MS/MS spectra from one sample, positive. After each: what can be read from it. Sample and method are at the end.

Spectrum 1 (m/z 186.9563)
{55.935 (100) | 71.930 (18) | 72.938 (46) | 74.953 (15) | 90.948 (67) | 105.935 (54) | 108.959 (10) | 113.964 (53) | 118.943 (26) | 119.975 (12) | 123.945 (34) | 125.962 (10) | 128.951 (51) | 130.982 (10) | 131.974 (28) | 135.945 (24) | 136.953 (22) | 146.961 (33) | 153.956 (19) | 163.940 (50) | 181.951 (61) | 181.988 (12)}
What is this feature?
Reads as inorganic or metal-containing ion. Elutes at 250 s.

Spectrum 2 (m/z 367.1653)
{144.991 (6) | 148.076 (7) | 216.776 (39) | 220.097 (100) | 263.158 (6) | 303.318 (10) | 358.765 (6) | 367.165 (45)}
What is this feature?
Main product ions: 220.097 C12H14NO3+, 148.076 C9H10NO+. C21H23N2O4+; most likely C21H22N2O4 as [M+H]+. No structure assigned. Elutes at 250 s.
Ranked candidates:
  0.09 COc1c2c(cc3c1C(CC(=O)CC(O)c1ccccn1)N(C)CC3)OCO2 as [M+H-H2O]+
  0.04 COc1ccc2c(ccn2C2c3c(cc4c(c3OC)OCO4)CCN2C)c1 as [M+H]+
  0.87 none of these

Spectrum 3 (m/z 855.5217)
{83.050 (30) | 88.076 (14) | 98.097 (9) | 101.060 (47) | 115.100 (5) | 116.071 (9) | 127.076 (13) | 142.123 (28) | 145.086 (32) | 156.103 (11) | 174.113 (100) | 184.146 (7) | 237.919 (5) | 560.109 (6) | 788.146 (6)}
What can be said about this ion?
Assigned ions: 174.113 C8H16NO3+, 145.086 C7H13O3+, 142.123 C8H16NO+, 101.060 C5H9O2+, 88.076 C4H10NO+, 83.050 C5H7O+. Tentatively C=COC1C(O)CC(=O)OC(C)CC=CC=CC(OC2CCC(N(C)C)C(C)O2)C(C)CC(CC=O)C1OC1OC(C)C(OC2CC(C)(O)C(O)C(C)O2)C(N(C)C)C1O or a related isomer (C44H74N2O14, [M+H]+). Elutes at 254 s.
Ranked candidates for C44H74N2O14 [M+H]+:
  0.35 C=COC1C(O)CC(=O)OC(C)CC=CC=CC(OC2CCC(N(C)C)C(C)O2)C(C)CC(CC=O)C1OC1OC(C)C(OC2CC(C)(O)C(O)C(C)O2)C(N(C)C)C1O
  0.29 17-Methylenespiramycin, C=C(C=O)C1CC(C)C(OC2CCC(N(C)C)C(C)O2)C=CC=CCC(C)OC(=O)CC(O)C(OC)C1OC1OC(C)C(OC2CC(C)(O)C(O)C(C)O2)C(N(C)C)C1O
  0.03 CC(=O)OC1CC(=O)OC(C)CC=CC=CC(OC2CCC(N(C)C)C(C)O2)C(C)CC(CC=O)C(OC2OC(C)C(OC3CC(C)(O)C(O)C(C)O3)C(N(C)C)C2O)C1
  0.33 none of these

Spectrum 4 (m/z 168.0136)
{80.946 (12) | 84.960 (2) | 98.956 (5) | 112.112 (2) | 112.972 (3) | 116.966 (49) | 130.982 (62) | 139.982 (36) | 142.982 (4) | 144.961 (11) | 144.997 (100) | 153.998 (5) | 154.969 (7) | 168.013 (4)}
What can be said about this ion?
Reads as inorganic or metal-containing ion. Elutes at 255 s.

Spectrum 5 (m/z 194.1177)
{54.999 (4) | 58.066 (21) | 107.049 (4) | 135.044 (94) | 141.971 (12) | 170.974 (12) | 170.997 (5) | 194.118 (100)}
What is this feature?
Fragment formulas: 135.044 C8H7O2+, 58.066 C3H8N+. [M]+ of C11H16NO2; best candidate, uncertain: (4-carboxyphenyl)methyl-trimethylazanium, C[N+](C)(C)Cc1ccc(C(=O)O)cc1. Elutes at 257 s.
Ranked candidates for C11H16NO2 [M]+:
  0.56 (4-carboxyphenyl)methyl-trimethylazanium, C[N+](C)(C)Cc1ccc(C(=O)O)cc1
  0.06 (3-carboxyphenyl)methyl-trimethylazanium, C[N+](C)(C)Cc1cccc(C(=O)O)c1
  0.38 none of these

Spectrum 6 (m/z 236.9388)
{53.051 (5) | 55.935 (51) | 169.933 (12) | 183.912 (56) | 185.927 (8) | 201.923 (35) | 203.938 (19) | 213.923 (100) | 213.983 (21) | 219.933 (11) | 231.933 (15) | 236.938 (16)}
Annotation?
Reads as inorganic or metal-containing ion. Elutes at 257 s.

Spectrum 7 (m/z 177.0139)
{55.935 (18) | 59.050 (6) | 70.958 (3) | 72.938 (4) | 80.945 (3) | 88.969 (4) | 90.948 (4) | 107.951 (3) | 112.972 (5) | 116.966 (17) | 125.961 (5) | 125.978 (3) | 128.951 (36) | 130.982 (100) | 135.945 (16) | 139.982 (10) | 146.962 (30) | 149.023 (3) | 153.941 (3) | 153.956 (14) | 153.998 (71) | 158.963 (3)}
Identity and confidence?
Reads as inorganic or metal-containing ion. Elutes at 258 s.

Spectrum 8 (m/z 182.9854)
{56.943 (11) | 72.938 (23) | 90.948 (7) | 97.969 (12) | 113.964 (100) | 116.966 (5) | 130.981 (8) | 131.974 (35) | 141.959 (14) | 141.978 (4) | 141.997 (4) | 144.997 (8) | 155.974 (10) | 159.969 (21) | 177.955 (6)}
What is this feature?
Reads as inorganic or metal-containing ion. Elutes at 259 s.

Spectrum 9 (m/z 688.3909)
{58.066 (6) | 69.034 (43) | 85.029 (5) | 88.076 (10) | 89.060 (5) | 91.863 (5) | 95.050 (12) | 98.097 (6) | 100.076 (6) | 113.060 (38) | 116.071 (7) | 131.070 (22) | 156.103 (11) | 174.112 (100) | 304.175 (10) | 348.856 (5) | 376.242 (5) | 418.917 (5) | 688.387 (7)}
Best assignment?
Peaks explained: 174.112 C8H16NO3+, 113.060 C6H9O2+, 69.034 C4H5O+. C34H58NO13+; most likely C34H57NO13 as [M+H]+. No structure assigned. Elutes at 259 s.

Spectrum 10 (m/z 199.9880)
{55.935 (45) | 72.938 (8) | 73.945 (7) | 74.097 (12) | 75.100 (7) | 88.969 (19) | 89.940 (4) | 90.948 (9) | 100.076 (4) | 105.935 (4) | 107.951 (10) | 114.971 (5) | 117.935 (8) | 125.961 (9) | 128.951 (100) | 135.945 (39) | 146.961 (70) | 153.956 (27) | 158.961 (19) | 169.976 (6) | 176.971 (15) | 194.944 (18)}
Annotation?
Reads as inorganic or metal-containing ion. Elutes at 264 s.

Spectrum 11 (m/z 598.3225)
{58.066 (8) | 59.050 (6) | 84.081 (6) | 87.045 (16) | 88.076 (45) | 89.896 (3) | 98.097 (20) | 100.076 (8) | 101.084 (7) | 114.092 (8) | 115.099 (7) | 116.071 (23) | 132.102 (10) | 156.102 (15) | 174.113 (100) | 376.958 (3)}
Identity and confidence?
Main product ions: 174.113 C8H16NO3+, 88.076 C4H10NO+. Tentatively COC1C(OC(C)=O)CC(=O)OC(C)CC=CC=CC(=O)C(C)CC(CC=O)C1OC1OC(C)C(O)C(N(C)C)C1O or a related isomer (C30H47NO11, [M+H]+). Elutes at 266 s.
Ranked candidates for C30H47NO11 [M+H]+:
  0.41 COC1C(OC(C)=O)CC(=O)OC(C)CC=CC=CC(=O)C(C)CC(CC=O)C1OC1OC(C)C(O)C(N(C)C)C1O
  0.59 none of these

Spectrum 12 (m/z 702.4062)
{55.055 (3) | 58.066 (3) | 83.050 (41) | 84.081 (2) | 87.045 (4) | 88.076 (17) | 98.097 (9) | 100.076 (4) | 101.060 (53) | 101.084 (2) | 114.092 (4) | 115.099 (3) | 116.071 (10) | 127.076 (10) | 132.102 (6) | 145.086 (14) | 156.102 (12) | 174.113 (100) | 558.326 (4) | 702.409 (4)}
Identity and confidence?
Fragments: 174.113 C8H16NO3+, 101.060 C5H9O2+. [M+H]+ of C35H59NO13, probably Turimycin, COC1C(O)CC(=O)OC(C)CC=CC=CC(O)C(C)CC(CC=O)C1OC1OC(C)C(OC2CC(C)(O)C(O)C(C)O2)C(N(C)C)C1O. Class: Organooxygen compounds. Elutes at 268 s.
Ranked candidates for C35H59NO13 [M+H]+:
  0.78 Turimycin, COC1C(O)CC(=O)OC(C)CC=CC=CC(O)C(C)CC(CC=O)C1OC1OC(C)C(OC2CC(C)(O)C(O)C(C)O2)C(N(C)C)C1O
  0.22 none of these

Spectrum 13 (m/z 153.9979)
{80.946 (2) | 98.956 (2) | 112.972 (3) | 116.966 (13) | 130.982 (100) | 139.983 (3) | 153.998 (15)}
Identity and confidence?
Reads as inorganic or metal-containing ion. Elutes at 269 s.

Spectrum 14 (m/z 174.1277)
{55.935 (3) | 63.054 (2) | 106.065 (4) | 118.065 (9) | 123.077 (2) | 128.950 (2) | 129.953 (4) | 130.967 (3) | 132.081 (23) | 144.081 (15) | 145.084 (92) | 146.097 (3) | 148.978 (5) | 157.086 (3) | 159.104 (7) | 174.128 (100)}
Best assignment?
[M+H]+ of C12H15N; best candidate, uncertain: 2,2,4-Trimethyl-1,2-dihydroquinoline, CC1=CC(C)(C)Nc2ccccc21. Elutes at 273 s.

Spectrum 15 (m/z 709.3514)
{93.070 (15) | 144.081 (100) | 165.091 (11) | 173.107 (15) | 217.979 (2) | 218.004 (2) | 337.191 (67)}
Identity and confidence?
Small ions: 173.107 C11H13N2+, 144.081 C10H10N+, 93.070 C7H9+. Elutes at 274 s.

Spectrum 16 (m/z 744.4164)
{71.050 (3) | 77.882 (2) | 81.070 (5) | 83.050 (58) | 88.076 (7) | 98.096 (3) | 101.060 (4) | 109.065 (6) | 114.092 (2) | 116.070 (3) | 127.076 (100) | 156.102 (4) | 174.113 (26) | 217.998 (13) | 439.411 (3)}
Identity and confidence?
Peaks explained: 174.113 C8H16NO3+, 127.076 C7H11O2+, 88.076 C4H10NO+, 83.050 C5H7O+. Tentatively COC1C(OC(C)=O)CC(=O)OC(C)CC=CC=CC(O)C(C)CC(CC=O)C1OC1OC(C)C(OC2CC(C)(O)C(O)C(C)O2)C(N(C)C)C1O or a related isomer (C37H61NO14, [M+H]+). Class: Organooxygen compounds. Elutes at 276 s.
Ranked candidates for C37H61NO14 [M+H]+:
  0.12 COC1C(OC(C)=O)CC(=O)OC(C)CC=CC=CC(O)C(C)CC(CC=O)C1OC1OC(C)C(OC2CC(C)(O)C(O)C(C)O2)C(N(C)C)C1O
  0.04 Leucomycin A9, COC1C(O)CC(=O)OC(C)CC=CC=CC(O)C(C)CC(CC=O)C1OC1OC(C)C(OC2CC(C)(O)C(OC(C)=O)C(C)O2)C(N(C)C)C1O
  0.84 none of these

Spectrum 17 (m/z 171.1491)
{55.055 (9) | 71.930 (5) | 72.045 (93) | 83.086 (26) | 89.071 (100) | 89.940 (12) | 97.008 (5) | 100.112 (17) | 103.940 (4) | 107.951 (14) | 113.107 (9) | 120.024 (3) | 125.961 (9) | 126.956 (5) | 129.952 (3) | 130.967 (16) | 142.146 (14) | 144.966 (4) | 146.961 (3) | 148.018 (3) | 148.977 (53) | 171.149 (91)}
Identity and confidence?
Fragment formulas: 100.112 C6H14N+, 89.071 C3H9N2O+, 83.086 C6H11+, 72.045 C3H6NO+. C9H19N2O+; most likely C9H18N2O as [M+H]+. No structure assigned. Elutes at 277 s.
Ranked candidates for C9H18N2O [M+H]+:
  0.48 3-Cyclohexyl-1,1-dimethylurea, CN(C)C(=O)NC1CCCCC1
  0.52 none of these

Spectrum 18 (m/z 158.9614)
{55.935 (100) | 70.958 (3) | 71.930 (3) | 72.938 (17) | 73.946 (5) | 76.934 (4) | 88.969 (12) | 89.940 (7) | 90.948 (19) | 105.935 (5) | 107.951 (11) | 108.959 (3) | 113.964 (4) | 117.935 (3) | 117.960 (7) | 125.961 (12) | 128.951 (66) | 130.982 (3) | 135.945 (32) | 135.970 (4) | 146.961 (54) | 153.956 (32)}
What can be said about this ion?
Reads as inorganic or metal-containing ion. Elutes at 277 s.

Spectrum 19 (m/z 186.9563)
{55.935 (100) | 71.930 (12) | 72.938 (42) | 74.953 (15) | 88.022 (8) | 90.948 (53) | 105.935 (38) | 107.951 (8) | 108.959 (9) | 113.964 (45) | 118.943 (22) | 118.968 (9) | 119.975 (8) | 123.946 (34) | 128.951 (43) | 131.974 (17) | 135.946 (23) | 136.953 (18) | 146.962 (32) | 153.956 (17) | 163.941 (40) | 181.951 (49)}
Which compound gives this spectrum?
Reads as inorganic or metal-containing ion. Elutes at 278 s.

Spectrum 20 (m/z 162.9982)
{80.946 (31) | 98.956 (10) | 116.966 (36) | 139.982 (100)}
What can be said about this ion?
Reads as inorganic or metal-containing ion. Elutes at 279 s.

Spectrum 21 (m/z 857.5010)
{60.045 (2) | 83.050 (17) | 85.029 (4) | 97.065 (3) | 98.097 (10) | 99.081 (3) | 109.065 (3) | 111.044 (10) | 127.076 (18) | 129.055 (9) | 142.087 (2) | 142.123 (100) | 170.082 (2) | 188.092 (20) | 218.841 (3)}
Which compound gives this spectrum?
Main product ions: 188.092 C8H14NO4+, 142.123 C8H16NO+. Best ion formula, uncertain: C43H73N2O15+. Class: Organooxygen compounds. Elutes at 281 s.

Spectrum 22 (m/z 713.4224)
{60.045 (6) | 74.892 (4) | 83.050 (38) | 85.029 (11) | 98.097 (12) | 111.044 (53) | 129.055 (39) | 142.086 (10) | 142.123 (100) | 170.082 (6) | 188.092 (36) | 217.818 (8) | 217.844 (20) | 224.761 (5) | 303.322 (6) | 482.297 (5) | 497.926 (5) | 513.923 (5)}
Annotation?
Main product ions: 188.092 C8H14NO4+, 142.123 C8H16NO+, 129.055 C6H9O3+, 111.044 C6H7O2+, 98.097 C6H12N+, 83.050 C5H7O+. C36H61N2O12+; most likely C36H60N2O12 as [M+H]+. No structure assigned. Elutes at 282 s.
Ranked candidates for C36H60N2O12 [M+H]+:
  0.20 COC1C(O)CC(=O)OC(C)CC=CC=CC(OC2CCC(N(C)C)C(C)O2)C(C)CC(CC=O)C1OC1OC(C)C(O)C(NC(C)=O)C1O (in silico)
  0.80 none of these

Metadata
Acquired on: Q Exactive HF
Preparation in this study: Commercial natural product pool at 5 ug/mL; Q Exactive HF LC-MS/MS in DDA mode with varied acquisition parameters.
Material: commercial natural products pool
Dose: 5 ug/mL
Method: DDA, microscans 2
Study: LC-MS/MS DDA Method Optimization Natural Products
Keywords: Natural compounds, Parameters, DDA
